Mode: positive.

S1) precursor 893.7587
81.0713   24 | 83.0866   8 [C6H11+] |
87.0407   4 | 87.0456   17 |
89.0602   44 | 95.0167   4 |
95.0870   16 | 97.1026   17 |
102.0619   3 | 107.0867   5 [C8H11+] |
109.1021   6 [C8H13+] | 111.1177   4 [C8H15+] |
115.0763   5 [C6H11O2+] | 117.0925   17 |
121.1025   7 [C9H13+] | 133.0875   19 |
135.1180   5 [C10H15+] | 147.0481   6 |
149.1336   5 [C11H17+] | 163.1498   5 |
175.1329   4 [C9H19O3+] | 177.1136   6 |
196.8358   4 | 230.2119   4 |
265.2553   8 | 268.0836   3 |
309.2789   42 [C20H37O2+] | 310.2839   5 |
366.1579   4 | 589.5315   9 [C40H70NaO+] |
611.5105   9 | 786.8483   4 |
893.7538   100 [C56H102NaO6+ precursor]
Result: Best ion formula, uncertain: C56H102NaO6+. This spectrum alone may not be enough to confirm it. Confidence 0.51. It comes off at 434 s.

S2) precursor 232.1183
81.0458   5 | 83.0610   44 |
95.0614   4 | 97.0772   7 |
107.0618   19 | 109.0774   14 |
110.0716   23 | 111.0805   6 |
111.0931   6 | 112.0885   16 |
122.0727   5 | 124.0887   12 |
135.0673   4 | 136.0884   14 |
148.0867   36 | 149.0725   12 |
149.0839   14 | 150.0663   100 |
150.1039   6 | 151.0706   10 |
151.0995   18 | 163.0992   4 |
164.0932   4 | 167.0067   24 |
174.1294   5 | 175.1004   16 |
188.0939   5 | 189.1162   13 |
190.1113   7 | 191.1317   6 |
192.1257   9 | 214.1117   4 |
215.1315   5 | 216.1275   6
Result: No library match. No confident formula. Fragments with one fitting formula: 111.0805 C7H11O+, 110.0716 C5H8N3+, 83.0610 C4H7N2+. It comes off at 451 s.

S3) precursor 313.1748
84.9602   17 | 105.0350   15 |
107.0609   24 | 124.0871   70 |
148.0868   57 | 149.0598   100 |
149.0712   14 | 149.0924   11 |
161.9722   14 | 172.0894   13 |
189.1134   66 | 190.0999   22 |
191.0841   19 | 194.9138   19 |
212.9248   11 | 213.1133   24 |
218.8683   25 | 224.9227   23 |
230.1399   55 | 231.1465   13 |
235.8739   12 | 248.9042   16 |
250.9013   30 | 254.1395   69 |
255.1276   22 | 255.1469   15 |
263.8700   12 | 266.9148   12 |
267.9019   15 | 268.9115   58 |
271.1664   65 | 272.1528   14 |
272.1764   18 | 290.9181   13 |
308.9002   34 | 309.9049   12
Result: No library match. No confident formula. Fragments with one fitting formula: 148.0868 C8H10N3+, 124.0871 C6H10N3+, 107.0609 C6H7N2+. It comes off at 469 s.

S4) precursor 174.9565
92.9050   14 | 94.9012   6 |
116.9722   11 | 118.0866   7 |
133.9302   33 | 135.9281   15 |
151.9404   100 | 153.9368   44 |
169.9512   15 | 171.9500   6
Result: Likely inorganic or metal-containing ion. Confidence 0.80. It comes off at 469 s.

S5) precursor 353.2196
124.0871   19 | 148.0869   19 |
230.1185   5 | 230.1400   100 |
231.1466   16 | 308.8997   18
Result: Reads as magnesium adduct ion (MgC13H35N3O4S+). Confidence 0.71. It comes off at 470 s.

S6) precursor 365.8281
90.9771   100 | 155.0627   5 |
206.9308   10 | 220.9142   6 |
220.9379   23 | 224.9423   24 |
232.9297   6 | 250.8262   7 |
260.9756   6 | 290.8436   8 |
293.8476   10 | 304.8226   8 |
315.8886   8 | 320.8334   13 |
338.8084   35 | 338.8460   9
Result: Likely inorganic or metal-containing ion. Confidence 0.80. It comes off at 479 s.

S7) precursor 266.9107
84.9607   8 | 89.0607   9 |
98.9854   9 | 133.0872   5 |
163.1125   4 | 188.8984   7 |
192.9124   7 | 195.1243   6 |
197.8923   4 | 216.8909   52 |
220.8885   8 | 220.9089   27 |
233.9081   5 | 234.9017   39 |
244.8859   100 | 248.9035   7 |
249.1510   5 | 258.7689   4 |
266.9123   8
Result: Likely inorganic or metal-containing ion. Confidence 0.80. It comes off at 497 s.

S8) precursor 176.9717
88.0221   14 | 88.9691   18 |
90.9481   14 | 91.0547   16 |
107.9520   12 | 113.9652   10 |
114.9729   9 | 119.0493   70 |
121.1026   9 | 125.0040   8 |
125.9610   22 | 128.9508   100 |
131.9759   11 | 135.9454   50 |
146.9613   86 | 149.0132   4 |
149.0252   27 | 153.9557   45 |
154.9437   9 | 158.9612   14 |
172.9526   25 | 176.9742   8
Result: Likely inorganic or metal-containing ion. Confidence 0.80. It comes off at 502 s.

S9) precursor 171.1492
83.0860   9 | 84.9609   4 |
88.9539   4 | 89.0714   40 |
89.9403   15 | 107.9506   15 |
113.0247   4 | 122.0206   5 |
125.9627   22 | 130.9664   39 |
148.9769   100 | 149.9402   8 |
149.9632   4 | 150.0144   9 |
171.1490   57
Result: Best ion formula, uncertain: C9H19N2O+. This spectrum alone may not be enough to confirm it. Much of the strong signal is not assigned to this ion. It comes off at 540 s.

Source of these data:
Source given for the study: environmental samples
MS platform: Q-Exactive
Preparation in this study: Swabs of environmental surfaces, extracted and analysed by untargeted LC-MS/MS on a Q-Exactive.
Setting: human habitat
Material: environmental swab
Dataset: MS Human Habitat Group 2
Repository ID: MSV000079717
